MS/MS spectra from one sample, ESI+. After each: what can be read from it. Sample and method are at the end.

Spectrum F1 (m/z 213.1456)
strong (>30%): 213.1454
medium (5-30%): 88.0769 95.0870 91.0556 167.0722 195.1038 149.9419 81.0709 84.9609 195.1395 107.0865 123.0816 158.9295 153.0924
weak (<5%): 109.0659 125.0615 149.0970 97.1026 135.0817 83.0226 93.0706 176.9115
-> Unassigned. Observed at 210 s.

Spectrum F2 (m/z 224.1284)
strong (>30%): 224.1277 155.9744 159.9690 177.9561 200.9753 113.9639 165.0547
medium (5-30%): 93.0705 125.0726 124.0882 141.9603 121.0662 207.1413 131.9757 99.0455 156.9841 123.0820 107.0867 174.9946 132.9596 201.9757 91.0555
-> Tentative composition C12H18NO3+. This spectrum alone may not be enough to confirm it. Some main peaks are unassigned, so the spectrum may be mixed. Observed at 210 s.

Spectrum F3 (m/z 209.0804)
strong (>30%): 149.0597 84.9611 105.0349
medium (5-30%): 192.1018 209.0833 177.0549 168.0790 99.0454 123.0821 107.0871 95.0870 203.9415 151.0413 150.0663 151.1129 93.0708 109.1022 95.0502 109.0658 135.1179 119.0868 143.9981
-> Likely formula C11H12O4 ([M+H]+, ion C11H13O4+). Observed at 210 s.

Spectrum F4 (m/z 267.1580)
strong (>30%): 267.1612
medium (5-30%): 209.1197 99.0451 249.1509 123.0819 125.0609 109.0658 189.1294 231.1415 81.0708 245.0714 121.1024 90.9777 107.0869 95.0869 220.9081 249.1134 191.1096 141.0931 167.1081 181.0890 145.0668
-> Ion formula C15H23O4+; adduct and structure open. This scan alone may not settle the call. Observed at 212 s.

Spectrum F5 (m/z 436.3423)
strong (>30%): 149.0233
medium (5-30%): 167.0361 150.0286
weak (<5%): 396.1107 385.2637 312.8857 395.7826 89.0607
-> Likely formula C26H42O4 ([M+NH4]+, ion C26H46NO4+). Likely class: Benzene and substituted derivatives. Confidence 0.83. Observed at 213 s.
Peak assignments: m/z 149.0233 C8H5O3+
Ranked candidates for C26H42O4 [M+NH4]+: 0.10 Dinonyl phthalate, CCCCCCCCCOC(=O)c1ccccc1C(=O)OCCCCCCCCC; 0.03 dinonan-2-yl benzene-1,3-dicarboxylate, CCCCCCCC(C)OC(=O)c1cccc(C(=O)OC(C)CCCCCCC)c1; 0.03 Di(2,6-dimethyl-4-heptyl) phthalate, CC(C)CC(CC(C)C)OC(=O)c1ccccc1C(=O)OC(CC(C)C)CC(C)C; 0.84 something else

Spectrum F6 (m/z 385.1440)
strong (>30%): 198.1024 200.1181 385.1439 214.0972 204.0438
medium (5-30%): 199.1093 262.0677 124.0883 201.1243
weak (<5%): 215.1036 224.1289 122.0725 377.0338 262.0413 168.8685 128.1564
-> Likely formula C18H20N6O2S ([M+H]+, ion C18H21N6O2S+). Likely class: Benzene and substituted derivatives. Confidence 0.98. Observed at 214 s.
Peak assignments: m/z 385.1439 precursor; m/z 215.1036 C10H11N6+; m/z 214.0972 C12H12N3O+; m/z 200.1181 C12H14N3+
Ranked candidates for C18H20N6O2S [M+H]+: 0.23 Cc1cc(C)nc(Nc2ccc(S(=O)(=O)Nc3nc(C)cc(C)n3)cc2)n1 (in silico); 0.77 something else

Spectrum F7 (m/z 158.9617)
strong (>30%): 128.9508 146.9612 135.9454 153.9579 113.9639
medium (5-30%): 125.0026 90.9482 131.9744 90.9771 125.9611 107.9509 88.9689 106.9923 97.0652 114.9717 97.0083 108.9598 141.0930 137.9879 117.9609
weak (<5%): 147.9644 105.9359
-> Likely inorganic or metal-containing ion. Confidence 0.80. Observed at 215 s.

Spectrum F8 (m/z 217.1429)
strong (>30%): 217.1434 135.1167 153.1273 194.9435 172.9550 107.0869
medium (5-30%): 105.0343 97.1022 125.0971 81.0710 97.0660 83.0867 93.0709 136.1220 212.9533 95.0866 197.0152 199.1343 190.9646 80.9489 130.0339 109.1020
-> [M+H]+ of C11H20O4, probably Undecanedioic acid, O=C(O)CCCCCCCCCC(=O)O. Likely class: Fatty Acyls. Confidence 0.85. Observed at 216 s.
Peak assignments: m/z 217.1434 precursor; m/z 199.1343 C11H19O3+ (loss of H2O); m/z 153.1273 C10H17O+ (loss of CH2O2 + H2O); m/z 135.1167 C10H15+ (loss of CH6O4); m/z 125.0971 C8H13O+ (loss of C3H8O3); m/z 109.1020 C8H13+; m/z 105.0343 C7H5O+; m/z 97.1022 C7H13+; m/z 95.0866 C7H11+; m/z 93.0709 C7H9+; m/z 81.0710 C6H9+
Ranked candidates for C11H20O4 [M+H]+: 0.85 Undecanedioic acid, O=C(O)CCCCCCCCCC(=O)O; 0.15 something else

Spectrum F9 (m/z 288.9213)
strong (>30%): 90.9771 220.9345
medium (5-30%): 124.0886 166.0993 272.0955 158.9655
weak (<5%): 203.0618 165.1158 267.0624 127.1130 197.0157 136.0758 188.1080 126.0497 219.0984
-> Likely inorganic or metal-containing ion. Confidence 0.80. Observed at 217 s.

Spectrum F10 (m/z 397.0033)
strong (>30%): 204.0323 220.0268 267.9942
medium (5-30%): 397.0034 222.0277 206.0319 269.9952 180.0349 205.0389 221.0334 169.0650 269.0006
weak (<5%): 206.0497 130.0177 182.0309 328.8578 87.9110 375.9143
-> Likely formula C14H10Cl2N6O2S ([M+H]+, ion C14H11Cl2N6O2S+). Likely class: Benzene and substituted derivatives. Confidence 0.76. Observed at 218 s.
Peak assignments: m/z 397.0034 precursor; m/z 269.9952 C9H6Cl2N5O+; m/z 221.0334 C8H6ClN6+; m/z 206.0497 C8H8N5S+; m/z 180.0349 C6H6N5S+

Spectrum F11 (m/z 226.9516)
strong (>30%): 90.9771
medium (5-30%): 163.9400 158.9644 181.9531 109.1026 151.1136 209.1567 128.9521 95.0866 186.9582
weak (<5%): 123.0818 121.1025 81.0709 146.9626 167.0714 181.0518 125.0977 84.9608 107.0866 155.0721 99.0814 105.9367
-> Likely inorganic or metal-containing ion. Confidence 0.80. Observed at 218 s.

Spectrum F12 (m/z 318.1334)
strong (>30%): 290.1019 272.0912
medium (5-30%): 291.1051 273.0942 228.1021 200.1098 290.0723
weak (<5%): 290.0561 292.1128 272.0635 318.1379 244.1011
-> Likely formula C17H19NO5 ([M+H]+, ion C17H20NO5+). This scan alone may not settle the call. Confidence 0.87. Observed at 218 s.
Peak assignments: m/z 318.1379 precursor; m/z 290.1019 C15H16NO5+ (loss of C2H4); m/z 228.1021 C14H14NO2+ (loss of C3H6O3)
Ranked candidates for C17H19NO5 [M+H]+: 0.34 COC(=O)C1C(OC(=O)c2ccccc2)CC2CCC1N2C=O; 0.66 something else

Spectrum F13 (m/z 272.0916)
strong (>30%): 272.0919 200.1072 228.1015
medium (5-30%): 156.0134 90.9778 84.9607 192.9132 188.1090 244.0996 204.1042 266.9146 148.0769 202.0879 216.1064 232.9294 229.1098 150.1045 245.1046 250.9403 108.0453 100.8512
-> Tentative composition C15H14NO4+. This scan alone may not settle the call. Observed at 218 s.

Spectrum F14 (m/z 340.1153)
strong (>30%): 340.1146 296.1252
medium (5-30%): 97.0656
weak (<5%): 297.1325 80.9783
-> Tentative composition C17H19NNaO5+. Confidence 0.62. Observed at 219 s.
Peak assignments: m/z 340.1146 precursor; m/z 296.1252 C16H19NNaO3+ (loss of CO2); m/z 97.0656 C6H9O+

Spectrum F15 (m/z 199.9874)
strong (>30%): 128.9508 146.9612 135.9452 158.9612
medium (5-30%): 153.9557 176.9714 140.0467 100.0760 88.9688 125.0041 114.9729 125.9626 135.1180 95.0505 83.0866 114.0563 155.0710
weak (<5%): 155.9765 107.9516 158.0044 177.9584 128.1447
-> Likely inorganic or metal-containing ion. Confidence 0.80. Observed at 220 s.

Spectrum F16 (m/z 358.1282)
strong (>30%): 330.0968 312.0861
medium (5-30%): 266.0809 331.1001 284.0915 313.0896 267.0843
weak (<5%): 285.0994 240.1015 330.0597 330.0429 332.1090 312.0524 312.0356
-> Likely formula C19H19NO6 ([M+H]+, ion C19H20NO6+). Confidence 0.88. Observed at 222 s.
Peak assignments: m/z 330.0968 C17H16NO6+ (loss of C2H4); m/z 284.0915 C16H14NO4+ (loss of C3H6O2); m/z 266.0809 C16H12NO3+ (loss of C3H8O3); m/z 240.1015 C15H14NO2+
Ranked candidates for C19H19NO6 [M+H]+: 0.10 CCOC(=O)c1cn2c(cc1=O)-c1cc3c(cc1CC2)OCC(O)CO3; 0.90 something else

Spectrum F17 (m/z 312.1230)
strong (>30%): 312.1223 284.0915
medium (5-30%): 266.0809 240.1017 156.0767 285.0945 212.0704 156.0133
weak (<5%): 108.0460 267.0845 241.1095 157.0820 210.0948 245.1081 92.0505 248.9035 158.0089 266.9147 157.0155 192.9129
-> Tentative composition C18H18NO4+. Another ion of the same compound would help confirm this. Confidence 0.81. Observed at 222 s.
Peak assignments: m/z 312.1223 precursor; m/z 284.0915 C16H14NO4+ (loss of C2H4); m/z 266.0809 C16H12NO3+ (loss of C2H6O); m/z 240.1017 C15H14NO2+ (loss of C3H4O2); m/z 212.0704 C13H10NO2+; m/z 92.0505 C6H6N+

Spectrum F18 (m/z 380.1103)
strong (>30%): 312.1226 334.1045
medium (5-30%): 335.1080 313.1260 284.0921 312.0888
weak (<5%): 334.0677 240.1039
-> Likely formula C19H19NO6 ([M+Na]+, ion C19H19NNaO6+). Another ion of the same compound would help confirm this. Confidence 0.82. Observed at 222 s.
Peak assignments: m/z 334.1045 C18H17NNaO4+ (loss of CH2O2); m/z 312.1226 C18H18NO4+ (loss of CHNaO2); m/z 284.0921 C16H14NO4+ (loss of C3H5NaO2)

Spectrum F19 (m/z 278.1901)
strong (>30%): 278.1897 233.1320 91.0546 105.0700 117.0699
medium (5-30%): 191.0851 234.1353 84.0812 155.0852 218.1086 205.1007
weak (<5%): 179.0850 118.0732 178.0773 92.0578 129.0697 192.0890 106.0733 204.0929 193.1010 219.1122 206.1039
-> Ion formula C20H24N+; adduct and structure open. Likely class: Dibenzocycloheptenes. Confidence 1.00. Observed at 223 s.
Peak assignments: m/z 278.1897 precursor; m/z 218.1086 C17H14+•; m/z 205.1007 C16H13+ (loss of C4H11N); m/z 191.0851 C15H11+ (loss of C5H13N); m/z 179.0850 C14H11+ (loss of C6H13N); m/z 155.0852 C12H11+; m/z 129.0697 C10H9+; m/z 117.0699 C9H9+; m/z 105.0700 C8H9+; m/z 91.0546 C7H7+; m/z 84.0812 C5H10N+

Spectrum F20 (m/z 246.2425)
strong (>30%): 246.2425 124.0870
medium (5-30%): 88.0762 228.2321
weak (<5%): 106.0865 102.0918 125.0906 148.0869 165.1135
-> Ion formula C14H32NO2+; adduct and structure open. Observed at 223 s.

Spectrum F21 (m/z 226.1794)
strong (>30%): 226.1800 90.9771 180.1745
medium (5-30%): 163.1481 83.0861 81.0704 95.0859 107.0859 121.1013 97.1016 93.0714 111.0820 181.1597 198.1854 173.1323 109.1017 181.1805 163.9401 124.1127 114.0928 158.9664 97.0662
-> Ion formula C13H24NO2+; adduct and structure open. Confidence 1.00. Observed at 224 s.
Peak assignments: m/z 226.1800 precursor; m/z 198.1854 C12H24NO+ (loss of CO); m/z 181.1597 C12H21O+ (loss of CH3NO); m/z 180.1745 C12H22N+ (loss of CH2O2); m/z 173.1323 C13H17+ (loss of 2 H2O + NH3); m/z 163.1481 C12H19+ (loss of CH5NO2); m/z 124.1127 C8H14N+; m/z 121.1013 C9H13+; m/z 109.1017 C8H13+; m/z 107.0859 C8H11+; m/z 97.1016 C7H13+; m/z 95.0859 C7H11+; m/z 83.0861 C6H11+; m/z 81.0704 C6H9+
Ranked candidates: 0.09 13-amino-13-oxotridecanoic acid, NC(=O)CCCCCCCCCCCC(=O)O as [M+H-H2O]+ (in silico); 0.03 azacyclotetradecane-2,14-dione, O=C1CCCCCCCCCCCC(=O)N1 as [M+H]+; 0.03 12-(methylamino)-12-oxododecanoic acid, CNC(=O)CCCCCCCCCCC(=O)O as [M+H-H2O]+; 0.85 something else

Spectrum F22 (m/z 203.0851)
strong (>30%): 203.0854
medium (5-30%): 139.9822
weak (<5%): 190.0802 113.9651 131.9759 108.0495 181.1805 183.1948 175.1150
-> Likely inorganic or metal-containing ion. This scan alone may not settle the call. Confidence 0.78. Observed at 226 s.

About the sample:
MS platform: Orbitrap (Q-Exactive)
Study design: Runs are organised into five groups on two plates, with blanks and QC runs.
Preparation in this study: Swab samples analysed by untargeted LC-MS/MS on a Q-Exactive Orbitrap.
Run type: pooled QC
